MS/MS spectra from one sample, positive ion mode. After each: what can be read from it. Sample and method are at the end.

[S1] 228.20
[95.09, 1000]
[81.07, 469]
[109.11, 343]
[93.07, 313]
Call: Ion formula C13H26NO2+; adduct and structure open. A better scan would help confirm this. Retention time: 29.3 min. CE 20.

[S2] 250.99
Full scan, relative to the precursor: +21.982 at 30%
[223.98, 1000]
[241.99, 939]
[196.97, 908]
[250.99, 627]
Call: Likely inorganic or metal-containing ion. A better scan would help confirm this. (p = 0.78). Retention time: 29.3 min. CE 20.

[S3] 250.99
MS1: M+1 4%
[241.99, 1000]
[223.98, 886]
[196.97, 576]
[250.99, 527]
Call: Likely inorganic or metal-containing ion. A better scan would help confirm this. (p = 0.78). Retention time: 29.4 min. CE 20.

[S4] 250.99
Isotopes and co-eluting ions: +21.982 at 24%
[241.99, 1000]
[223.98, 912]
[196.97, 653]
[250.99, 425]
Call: Likely inorganic or metal-containing ion. A better scan would help confirm this. (p = 0.78). Retention time: 29.6 min. CE 20.

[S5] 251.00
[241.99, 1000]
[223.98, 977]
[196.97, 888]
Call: Likely inorganic or metal-containing ion. A better scan would help confirm this. (p = 0.78). Retention time: 29.6 min. CE 20.

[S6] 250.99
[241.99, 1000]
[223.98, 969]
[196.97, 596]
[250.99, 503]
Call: Likely inorganic or metal-containing ion. A better scan would help confirm this. (p = 0.78). Retention time: 29.8 min. CE 20.

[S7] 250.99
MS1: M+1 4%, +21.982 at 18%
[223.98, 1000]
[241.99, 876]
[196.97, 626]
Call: Likely inorganic or metal-containing ion. A better scan would help confirm this. (p = 0.78). Retention time: 29.8 min. CE 20.

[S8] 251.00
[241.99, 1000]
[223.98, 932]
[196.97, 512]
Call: Likely inorganic or metal-containing ion. A better scan would help confirm this. (p = 0.78). Retention time: 29.9 min. CE 20.

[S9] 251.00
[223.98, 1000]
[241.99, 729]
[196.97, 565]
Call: Likely inorganic or metal-containing ion. A better scan would help confirm this. (p = 0.62). Retention time: 29.9 min. CE 20.

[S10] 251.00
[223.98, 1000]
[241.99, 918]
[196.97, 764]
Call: Likely inorganic or metal-containing ion. A better scan would help confirm this. (p = 0.75). Retention time: 29.9 min. CE 20.

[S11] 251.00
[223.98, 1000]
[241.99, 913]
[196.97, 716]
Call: Likely inorganic or metal-containing ion. A better scan would help confirm this. (p = 0.77). Retention time: 30.0 min. CE 20.

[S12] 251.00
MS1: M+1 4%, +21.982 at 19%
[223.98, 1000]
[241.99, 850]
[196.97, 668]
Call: Likely inorganic or metal-containing ion. A better scan would help confirm this. (p = 0.78). Retention time: 30.0 min. CE 20.

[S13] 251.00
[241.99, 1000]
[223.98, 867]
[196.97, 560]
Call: Likely inorganic or metal-containing ion. A better scan would help confirm this. (p = 0.78). Retention time: 30.1 min. CE 20.

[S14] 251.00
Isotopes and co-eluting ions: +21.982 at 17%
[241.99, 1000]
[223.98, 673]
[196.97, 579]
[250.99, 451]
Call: Likely inorganic or metal-containing ion. A better scan would help confirm this. (p = 0.78). Retention time: 30.3 min. CE 20.

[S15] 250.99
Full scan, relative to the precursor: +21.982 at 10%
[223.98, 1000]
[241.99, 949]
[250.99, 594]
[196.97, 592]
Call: Likely inorganic or metal-containing ion. A better scan would help confirm this. (p = 0.78). Retention time: 30.5 min. CE 20.

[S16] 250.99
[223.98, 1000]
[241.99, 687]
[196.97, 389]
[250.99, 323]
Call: Likely inorganic or metal-containing ion. A better scan would help confirm this. (p = 0.78). Retention time: 30.5 min. CE 20.

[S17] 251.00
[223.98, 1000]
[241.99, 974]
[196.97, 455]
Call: Likely inorganic or metal-containing ion. A better scan would help confirm this. (p = 0.78). Retention time: 30.7 min. CE 20.

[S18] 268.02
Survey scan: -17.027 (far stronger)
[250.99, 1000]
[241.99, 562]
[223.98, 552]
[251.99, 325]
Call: Likely inorganic or metal-containing ion. A better scan would help confirm this. (p = 0.78). Retention time: 30.8 min. CE 20.

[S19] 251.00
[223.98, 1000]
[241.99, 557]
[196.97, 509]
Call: Likely inorganic or metal-containing ion. A better scan would help confirm this. (p = 0.77). Retention time: 30.9 min. CE 20.

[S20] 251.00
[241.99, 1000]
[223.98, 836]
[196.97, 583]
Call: Likely inorganic or metal-containing ion. A better scan would help confirm this. (p = 0.78). Retention time: 31.0 min. CE 20.

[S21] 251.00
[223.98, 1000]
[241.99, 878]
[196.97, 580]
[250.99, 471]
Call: Likely inorganic or metal-containing ion. A better scan would help confirm this. (p = 0.68). Retention time: 31.0 min. CE 20.

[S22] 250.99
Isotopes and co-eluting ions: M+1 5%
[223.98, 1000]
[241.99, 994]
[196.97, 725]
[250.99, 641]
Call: Likely inorganic or metal-containing ion. A better scan would help confirm this. (p = 0.78). Retention time: 31.1 min. CE 20.

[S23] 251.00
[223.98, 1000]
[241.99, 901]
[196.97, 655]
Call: Likely inorganic or metal-containing ion. A better scan would help confirm this. (p = 0.78). Retention time: 31.4 min. CE 20.

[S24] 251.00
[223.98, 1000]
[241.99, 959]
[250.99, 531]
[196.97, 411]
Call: Likely inorganic or metal-containing ion. A better scan would help confirm this. (p = 0.78). Retention time: 31.5 min. CE 20.

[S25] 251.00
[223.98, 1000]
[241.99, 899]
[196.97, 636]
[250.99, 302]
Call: Likely inorganic or metal-containing ion. A better scan would help confirm this. (p = 0.77). Retention time: 31.6 min. CE 20.

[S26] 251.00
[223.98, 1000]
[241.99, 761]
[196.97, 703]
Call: Likely inorganic or metal-containing ion. A better scan would help confirm this. (p = 0.65). Retention time: 32.0 min. CE 20.

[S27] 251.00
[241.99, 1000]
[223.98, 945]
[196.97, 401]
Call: Likely inorganic or metal-containing ion. A better scan would help confirm this. (p = 0.76). Retention time: 32.1 min. CE 20.

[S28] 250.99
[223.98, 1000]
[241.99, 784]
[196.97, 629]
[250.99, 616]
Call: Likely inorganic or metal-containing ion. A better scan would help confirm this. (p = 0.75). Retention time: 32.1 min. CE 20.

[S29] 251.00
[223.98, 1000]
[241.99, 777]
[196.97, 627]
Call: Likely inorganic or metal-containing ion. A better scan would help confirm this. (p = 0.75). Retention time: 32.3 min. CE 20.

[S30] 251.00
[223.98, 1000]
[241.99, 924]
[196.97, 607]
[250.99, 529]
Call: Likely inorganic or metal-containing ion. A better scan would help confirm this. (p = 0.78). Retention time: 32.3 min. CE 20.

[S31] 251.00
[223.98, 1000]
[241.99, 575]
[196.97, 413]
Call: Likely inorganic or metal-containing ion. A better scan would help confirm this. (p = 0.75). Retention time: 32.5 min. CE 20.

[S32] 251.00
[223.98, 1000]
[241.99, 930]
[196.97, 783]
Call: Likely inorganic or metal-containing ion. A better scan would help confirm this. (p = 0.61). Retention time: 32.6 min. CE 20.

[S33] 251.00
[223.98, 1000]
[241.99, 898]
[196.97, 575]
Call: Likely inorganic or metal-containing ion. A better scan would help confirm this. (p = 0.78). Retention time: 32.7 min. CE 20.

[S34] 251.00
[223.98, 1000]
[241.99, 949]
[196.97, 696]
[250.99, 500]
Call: Likely inorganic or metal-containing ion. A better scan would help confirm this. (p = 0.78). Retention time: 32.7 min. CE 20.

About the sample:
Organism: Homo sapiens
Instrument: Bruker Impact II QqTOF
Sample metadata: method: HILIC; SeQuant ZIC-pHILIC Column; Bruker Impact II QqTOF; material: serum; clinical group: compensated NAFLD-related cirrhosis; chromatography: HILIC; SeQuant ZIC-pHILIC Column
Dataset: Cirrhosis-related metabolomics study
